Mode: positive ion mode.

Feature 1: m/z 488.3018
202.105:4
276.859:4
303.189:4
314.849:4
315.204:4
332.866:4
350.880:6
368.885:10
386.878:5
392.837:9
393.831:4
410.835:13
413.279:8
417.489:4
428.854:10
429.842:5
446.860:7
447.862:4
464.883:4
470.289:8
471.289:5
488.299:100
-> Precursor loses H2O to 470.289. Tentative composition C26H43NNaO6+. This scan alone may not settle the call. Retention time: 2.6 min.

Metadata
Species named by the depositors: Multiple
Instrument: micrOTOF-Q II
Preparation in this study: Ethyl acetate extracts of isolate cultures; LC-MS on micrOTOF-Q II.
Run details: strain: isolate 202; extract: ethyl acetate
